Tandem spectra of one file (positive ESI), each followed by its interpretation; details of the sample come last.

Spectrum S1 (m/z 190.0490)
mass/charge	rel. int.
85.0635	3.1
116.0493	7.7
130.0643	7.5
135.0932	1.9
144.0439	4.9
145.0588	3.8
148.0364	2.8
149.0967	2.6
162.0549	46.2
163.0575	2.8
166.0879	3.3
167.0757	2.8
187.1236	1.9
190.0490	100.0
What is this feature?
[M+H]+ of C10H7NO3, probably Kynurenic acid, O=C(O)c1cc(=O)c2ccccc2[nH]1. A better scan would help confirm this. RT 1.1 min.
Chance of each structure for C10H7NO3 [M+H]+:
Kynurenic acid, O=C(O)c1cc(=O)c2ccccc2[nH]1 72%
something else 28%
Annotated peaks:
m/z 116.0493 C8H6N+ loss of C2H2O3
m/z 144.0439 C9H6NO+ loss of CH2O2
m/z 162.0549 C9H8NO2+ loss of CO
m/z 190.0490 precursor

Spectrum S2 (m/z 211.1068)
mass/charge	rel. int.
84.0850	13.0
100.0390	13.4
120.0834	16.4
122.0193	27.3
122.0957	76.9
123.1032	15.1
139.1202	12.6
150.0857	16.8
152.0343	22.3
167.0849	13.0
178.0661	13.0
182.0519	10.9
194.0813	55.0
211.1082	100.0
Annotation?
Best ion formula, uncertain: C10H15N2O3+. A better scan would help confirm this. RT 1.1 min.
Annotated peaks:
m/z 100.0390 C4H6NO2+
m/z 122.0957 C8H12N+ loss of C2H3NO3
m/z 152.0343 C7H6NO3+ loss of C3H9N
m/z 194.0813 C10H12NO3+ loss of NH3
m/z 211.1082 precursor

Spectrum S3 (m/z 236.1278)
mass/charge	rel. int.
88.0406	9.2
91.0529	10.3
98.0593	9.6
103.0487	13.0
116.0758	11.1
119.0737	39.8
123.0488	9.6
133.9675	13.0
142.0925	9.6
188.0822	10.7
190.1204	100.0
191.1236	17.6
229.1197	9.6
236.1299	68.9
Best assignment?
No confident formula. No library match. RT 1.0 min.

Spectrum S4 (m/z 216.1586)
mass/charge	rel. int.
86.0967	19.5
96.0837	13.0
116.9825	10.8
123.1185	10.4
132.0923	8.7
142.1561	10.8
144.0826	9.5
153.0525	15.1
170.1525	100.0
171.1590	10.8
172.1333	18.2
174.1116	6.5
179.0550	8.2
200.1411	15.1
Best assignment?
Neutral losses: CH2O2 to 170.1525. Candidate ion formulas, none certain: C11H22NO3+ (49% of fragment height). Top candidate: [M+H]+ of C11H21NO3. Under C11H22NO3+: main product ions: 174.1116 C8H16NO3+, 172.1333 C9H18NO2+, 170.1525 C10H20NO+, 86.0967 C5H12N+. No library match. RT 1.2 min.

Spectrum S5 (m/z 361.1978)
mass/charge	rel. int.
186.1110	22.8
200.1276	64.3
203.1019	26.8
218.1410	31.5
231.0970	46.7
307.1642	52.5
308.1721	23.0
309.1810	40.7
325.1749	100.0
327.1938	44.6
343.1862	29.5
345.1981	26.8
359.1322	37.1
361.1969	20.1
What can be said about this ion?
Neutral losses: H2O to 343.1862, 2 H2O to 325.1749. No confident formula. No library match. RT 1.2 min.

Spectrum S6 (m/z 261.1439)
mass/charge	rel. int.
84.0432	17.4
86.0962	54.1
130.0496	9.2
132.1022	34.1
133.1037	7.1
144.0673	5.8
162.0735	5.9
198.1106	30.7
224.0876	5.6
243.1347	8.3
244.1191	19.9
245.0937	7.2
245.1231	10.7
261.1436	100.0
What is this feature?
Tentatively gamma-Glutamylleucine, CC(C)CC(NC(=O)CCC(N)C(=O)O)C(=O)O or a related isomer (C11H20N2O5, [M+H]+). Likely class: Carboxylic acids and derivatives. RT 1.0 min.
Chance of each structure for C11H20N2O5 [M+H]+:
gamma-Glutamylleucine, CC(C)CC(NC(=O)CCC(N)C(=O)O)C(=O)O 51%
gamma-Glu-Ile, CCC(C)C(NC(=O)CCC(N)C(=O)O)C(=O)O 14%
something else 35%
Annotated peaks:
m/z 84.0432 C4H6NO+
m/z 86.0962 C5H12N+
m/z 130.0496 C5H8NO3+
m/z 132.1022 C6H14NO2+
m/z 144.0673 C9H8N2+•
m/z 198.1106 C10H16NO3+ loss of CH5NO2
m/z 261.1436 precursor

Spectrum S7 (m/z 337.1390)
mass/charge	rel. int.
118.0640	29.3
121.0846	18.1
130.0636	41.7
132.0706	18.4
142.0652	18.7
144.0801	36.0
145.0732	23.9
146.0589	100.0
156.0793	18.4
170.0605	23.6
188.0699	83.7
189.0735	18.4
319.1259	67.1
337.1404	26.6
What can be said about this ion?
Best ion formula, uncertain: C16H21N2O6+. RT 0.9 min.
Annotated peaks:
m/z 118.0640 C8H8N+
m/z 121.0846 C5H13O3+
m/z 130.0636 C9H8N+
m/z 142.0652 C10H8N+
m/z 144.0801 C10H10N+
m/z 146.0589 C9H8NO+
m/z 156.0793 C11H10N+
m/z 170.0605 C11H8NO+
m/z 188.0699 C11H10NO2+
m/z 319.1259 C16H19N2O5+ loss of H2O
m/z 337.1404 precursor

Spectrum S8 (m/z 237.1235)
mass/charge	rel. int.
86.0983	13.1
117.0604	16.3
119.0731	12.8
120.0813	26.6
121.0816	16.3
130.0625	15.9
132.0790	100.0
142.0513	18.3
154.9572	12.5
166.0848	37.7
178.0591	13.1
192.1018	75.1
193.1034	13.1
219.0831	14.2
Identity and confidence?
Likely formula C12H16N2O3 ([M+H]+, ion C12H17N2O3+). RT 0.9 min.

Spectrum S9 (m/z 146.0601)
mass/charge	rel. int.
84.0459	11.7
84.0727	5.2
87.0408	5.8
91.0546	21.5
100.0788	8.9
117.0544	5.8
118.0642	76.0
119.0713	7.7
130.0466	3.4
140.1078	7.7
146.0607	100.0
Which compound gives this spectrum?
Ion formula C9H8NO+; adduct and structure open. A better scan would help confirm this. RT 0.9 min.
Annotated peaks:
m/z 91.0546 C7H7+ loss of C2HNO
m/z 118.0642 C8H8N+ loss of CO
m/z 146.0607 precursor

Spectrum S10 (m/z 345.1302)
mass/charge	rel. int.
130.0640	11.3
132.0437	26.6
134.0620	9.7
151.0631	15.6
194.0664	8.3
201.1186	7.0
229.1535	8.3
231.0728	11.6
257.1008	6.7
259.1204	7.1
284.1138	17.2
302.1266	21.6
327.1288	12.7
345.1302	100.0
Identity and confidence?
Fragments with one fitting formula: 130.0640 C9H8N+. No confident formula. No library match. RT 0.9 min.

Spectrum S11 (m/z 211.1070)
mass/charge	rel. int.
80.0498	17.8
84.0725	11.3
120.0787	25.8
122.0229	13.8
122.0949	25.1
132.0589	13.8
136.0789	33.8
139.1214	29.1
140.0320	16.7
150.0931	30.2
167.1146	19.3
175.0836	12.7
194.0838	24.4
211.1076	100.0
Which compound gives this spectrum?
Best ion formula, uncertain: C10H15N2O3+. RT 1.1 min.

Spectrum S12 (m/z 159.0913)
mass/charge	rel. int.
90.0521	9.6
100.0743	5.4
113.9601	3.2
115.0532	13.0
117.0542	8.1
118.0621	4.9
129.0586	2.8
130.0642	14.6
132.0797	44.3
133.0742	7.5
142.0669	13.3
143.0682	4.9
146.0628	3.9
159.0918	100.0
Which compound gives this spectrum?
Ion formula C10H11N2+; adduct and structure open. A better scan would help confirm this. RT 0.8 min.
Chance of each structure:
1,2,3,4-tetrahydropyrrolo[2,3-b]indole, c1ccc2c3c([nH]c2c1)NCC3 as [M+H]+ 17%
2-amino-1-(1H-indol-3-yl)ethanol, NCC(O)c1c[nH]c2ccccc12 as [M+H-H2O]+ 3%
something else 80%
Annotated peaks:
m/z 115.0532 C9H7+ loss of CH4N2
m/z 130.0642 C9H8N+ loss of CH3N
m/z 132.0797 C9H10N+ loss of HCN
m/z 159.0918 precursor

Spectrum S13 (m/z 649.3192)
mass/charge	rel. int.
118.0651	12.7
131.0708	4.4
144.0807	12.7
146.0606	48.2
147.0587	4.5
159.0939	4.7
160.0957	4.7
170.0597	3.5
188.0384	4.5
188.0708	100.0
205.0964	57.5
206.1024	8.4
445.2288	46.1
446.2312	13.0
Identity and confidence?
Fragments with one fitting formula: 144.0807 C10H10N+, 118.0651 C8H8N+. No confident formula. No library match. RT 0.9 min.

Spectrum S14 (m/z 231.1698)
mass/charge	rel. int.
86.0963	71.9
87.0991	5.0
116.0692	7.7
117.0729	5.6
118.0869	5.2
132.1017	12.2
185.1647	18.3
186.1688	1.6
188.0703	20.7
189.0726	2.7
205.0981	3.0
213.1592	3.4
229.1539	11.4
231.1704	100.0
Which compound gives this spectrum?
Likely formula C11H22N2O3 ([M+H]+, ion C11H23N2O3+). Likely class: Carboxylic acids and derivatives. RT 0.9 min.
Chance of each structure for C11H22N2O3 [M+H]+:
CCCCNCC(=O)NC(C(=O)O)C(C)C 30%
Leucylvaline, CC(C)CC(N)C(=O)NC(C(=O)O)C(C)C 12%
H-Ile-Val-OH, CCC(C)C(N)C(=O)NC(C(=O)O)C(C)C 7%
Valylleucine, CC(C)CC(NC(=O)C(N)C(C)C)C(=O)O 4%
something else 47%
Annotated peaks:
m/z 86.0963 C5H12N+
m/z 116.0692 C5H10NO2+
m/z 132.1017 C6H14NO2+ loss of C5H9NO
m/z 185.1647 C10H21N2O+ loss of CH2O2
m/z 213.1592 C11H21N2O2+ loss of H2O
m/z 231.1704 precursor

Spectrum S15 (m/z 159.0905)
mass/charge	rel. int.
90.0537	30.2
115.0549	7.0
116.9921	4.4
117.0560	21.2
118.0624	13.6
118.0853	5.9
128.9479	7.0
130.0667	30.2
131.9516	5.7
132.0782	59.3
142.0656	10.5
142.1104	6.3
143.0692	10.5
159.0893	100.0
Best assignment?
Fragments with one fitting formula: 142.0656 C10H8N+. No confident formula. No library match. RT 0.9 min.

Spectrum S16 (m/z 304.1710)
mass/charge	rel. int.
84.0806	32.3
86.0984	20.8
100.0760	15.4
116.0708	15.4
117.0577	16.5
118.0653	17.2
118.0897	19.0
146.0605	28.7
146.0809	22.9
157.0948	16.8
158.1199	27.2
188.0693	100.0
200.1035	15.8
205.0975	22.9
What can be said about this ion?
Fragments with one fitting formula: 118.0653 C8H8N+, 116.0708 C5H10NO2+, 100.0760 C5H10NO+, 84.0806 C5H10N+. No confident formula. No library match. RT 0.9 min.

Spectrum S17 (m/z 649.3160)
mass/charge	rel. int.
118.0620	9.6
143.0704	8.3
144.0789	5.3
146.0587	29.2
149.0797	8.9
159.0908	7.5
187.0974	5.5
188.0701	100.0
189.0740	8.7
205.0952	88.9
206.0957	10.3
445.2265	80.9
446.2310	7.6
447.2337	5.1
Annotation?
Fragments with one fitting formula: 159.0908 C10H11N2+, 143.0704 C7H11O3+. No confident formula. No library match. RT 0.9 min.

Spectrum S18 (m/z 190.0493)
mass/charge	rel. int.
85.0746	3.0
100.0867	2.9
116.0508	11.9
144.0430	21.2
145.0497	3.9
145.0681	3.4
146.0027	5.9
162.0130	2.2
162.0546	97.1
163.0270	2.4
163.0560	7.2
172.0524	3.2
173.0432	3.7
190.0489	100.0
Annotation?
Likely formula C10H7NO3 ([M+H]+, ion C10H8NO3+). A better scan would help confirm this. RT 1.2 min.
Chance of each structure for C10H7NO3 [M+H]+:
Kynurenic acid, O=C(O)c1cc(=O)c2ccccc2[nH]1 25%
8-hydroxy-2-quinolinecarboxylic acid, O=C(O)c1ccc2cccc(O)c2n1 7%
something else 68%
Annotated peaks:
m/z 144.0430 C9H6NO+ loss of CH2O2
m/z 162.0546 C9H8NO2+ loss of CO
m/z 190.0489 precursor

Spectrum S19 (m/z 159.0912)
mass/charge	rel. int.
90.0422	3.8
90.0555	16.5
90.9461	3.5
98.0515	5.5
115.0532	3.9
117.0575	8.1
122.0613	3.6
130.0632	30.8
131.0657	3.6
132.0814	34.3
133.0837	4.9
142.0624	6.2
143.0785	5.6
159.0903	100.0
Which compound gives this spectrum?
Ion formula C10H11N2+; adduct and structure open. A better scan would help confirm this. RT 0.9 min.

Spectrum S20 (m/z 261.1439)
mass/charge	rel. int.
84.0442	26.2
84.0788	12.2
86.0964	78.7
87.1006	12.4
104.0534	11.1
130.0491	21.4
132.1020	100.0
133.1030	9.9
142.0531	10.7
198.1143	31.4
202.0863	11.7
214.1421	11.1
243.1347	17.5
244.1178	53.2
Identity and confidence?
Neutral losses: NH3 to 244.1178, C5H7NO3 to 132.1020. Candidate ion formulas, none certain: C11H21N2O5+ (52% of fragment height). Top candidate: [M+H]+ of C11H20N2O5. Under C11H21N2O5+: assigned ions: 244.1178 C11H18NO5+, 132.1020 C6H14NO2+, 130.0491 C5H8NO3+, 86.0964 C5H12N+, 84.0442 C4H6NO+. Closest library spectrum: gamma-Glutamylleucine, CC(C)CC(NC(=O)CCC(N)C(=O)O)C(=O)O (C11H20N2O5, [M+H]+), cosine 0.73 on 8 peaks; too weak to name it. RT 1.0 min.

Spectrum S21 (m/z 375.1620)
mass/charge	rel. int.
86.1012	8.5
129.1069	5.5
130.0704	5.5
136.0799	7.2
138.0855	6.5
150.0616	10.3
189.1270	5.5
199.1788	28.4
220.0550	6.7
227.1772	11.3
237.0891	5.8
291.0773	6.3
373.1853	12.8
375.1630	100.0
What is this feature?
No confident formula. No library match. RT 1.1 min.

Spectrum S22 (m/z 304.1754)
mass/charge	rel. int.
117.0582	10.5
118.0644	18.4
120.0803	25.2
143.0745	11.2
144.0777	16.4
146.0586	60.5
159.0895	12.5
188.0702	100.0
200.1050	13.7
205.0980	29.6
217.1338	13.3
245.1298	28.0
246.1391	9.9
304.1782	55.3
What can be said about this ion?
No confident formula. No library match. RT 0.8 min.

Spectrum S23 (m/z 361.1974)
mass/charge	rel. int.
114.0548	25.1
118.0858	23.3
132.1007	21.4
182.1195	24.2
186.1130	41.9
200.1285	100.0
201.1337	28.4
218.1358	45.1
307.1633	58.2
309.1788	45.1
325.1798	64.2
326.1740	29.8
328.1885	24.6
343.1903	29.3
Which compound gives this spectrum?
Fragments with one fitting formula: 118.0858 C5H12NO2+, 114.0548 C5H8NO2+. No confident formula. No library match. RT 1.2 min.

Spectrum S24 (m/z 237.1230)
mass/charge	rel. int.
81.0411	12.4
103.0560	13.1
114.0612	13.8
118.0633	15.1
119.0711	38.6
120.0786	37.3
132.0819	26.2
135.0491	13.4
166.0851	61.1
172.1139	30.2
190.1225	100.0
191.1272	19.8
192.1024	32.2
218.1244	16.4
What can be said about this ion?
Likely formula C12H16N2O3 ([M+H]+, ion C12H17N2O3+). RT 0.9 min.

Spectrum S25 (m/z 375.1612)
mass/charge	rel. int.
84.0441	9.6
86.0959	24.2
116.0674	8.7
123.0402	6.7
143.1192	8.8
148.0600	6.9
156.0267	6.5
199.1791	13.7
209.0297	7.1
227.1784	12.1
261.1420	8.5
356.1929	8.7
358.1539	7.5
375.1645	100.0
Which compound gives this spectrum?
Fragments with one fitting formula: 86.0959 C5H12N+, 84.0441 C4H6NO+. No confident formula. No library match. RT 1.1 min.

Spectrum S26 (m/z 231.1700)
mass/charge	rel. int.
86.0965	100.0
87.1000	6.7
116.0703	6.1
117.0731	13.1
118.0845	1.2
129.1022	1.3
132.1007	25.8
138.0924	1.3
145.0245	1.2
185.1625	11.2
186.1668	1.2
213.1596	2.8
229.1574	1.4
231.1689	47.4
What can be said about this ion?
Likely formula C11H22N2O3 ([M+H]+, ion C11H23N2O3+). Likely class: Carboxylic acids and derivatives. RT 0.8 min.
Chance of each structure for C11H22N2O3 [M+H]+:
CCCCNCC(=O)NC(C(=O)O)C(C)C 30%
Leucylvaline, CC(C)CC(N)C(=O)NC(C(=O)O)C(C)C 12%
H-Ile-Val-OH, CCC(C)C(N)C(=O)NC(C(=O)O)C(C)C 7%
Valylleucine, CC(C)CC(NC(=O)C(N)C(C)C)C(=O)O 4%
something else 47%
Annotated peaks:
m/z 86.0965 C5H12N+
m/z 116.0703 C5H10NO2+
m/z 132.1007 C6H14NO2+ loss of C5H9NO
m/z 231.1689 precursor

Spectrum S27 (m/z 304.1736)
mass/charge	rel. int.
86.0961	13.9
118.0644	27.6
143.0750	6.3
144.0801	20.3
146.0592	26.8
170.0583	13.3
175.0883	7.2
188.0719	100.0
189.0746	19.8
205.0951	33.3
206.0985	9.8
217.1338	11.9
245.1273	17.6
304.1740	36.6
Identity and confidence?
Fragments with one fitting formula: 144.0801 C10H10N+, 118.0644 C8H8N+, 86.0961 C5H12N+. No confident formula. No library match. RT 0.9 min.

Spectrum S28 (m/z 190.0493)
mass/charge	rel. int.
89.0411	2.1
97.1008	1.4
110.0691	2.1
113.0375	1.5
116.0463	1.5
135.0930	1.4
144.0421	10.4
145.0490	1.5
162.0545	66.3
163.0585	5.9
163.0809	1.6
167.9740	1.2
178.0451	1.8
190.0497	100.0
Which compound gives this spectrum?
[M+H]+ of C10H7NO3, probably Kynurenic acid, O=C(O)c1cc(=O)c2ccccc2[nH]1. A better scan would help confirm this. RT 1.2 min.
Chance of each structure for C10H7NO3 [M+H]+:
Kynurenic acid, O=C(O)c1cc(=O)c2ccccc2[nH]1 72%
something else 28%
Annotated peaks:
m/z 162.0545 C9H8NO2+ loss of CO
m/z 190.0497 precursor

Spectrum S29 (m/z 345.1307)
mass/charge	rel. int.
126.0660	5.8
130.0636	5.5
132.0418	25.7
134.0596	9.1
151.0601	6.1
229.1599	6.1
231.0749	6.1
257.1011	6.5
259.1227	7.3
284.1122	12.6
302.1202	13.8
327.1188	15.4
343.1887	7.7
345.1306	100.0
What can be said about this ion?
Neutral losses: H2O to 327.1188. No confident formula. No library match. RT 0.9 min.

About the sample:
Organism or sample type: Homo sapiens
MS platform: maXis
Sample metadata: method: reverse phase C18, ESI positive, maXis II; clinical group: healthy; extract: methanol-water (1:1); material: feces
Title: twin study
Accession: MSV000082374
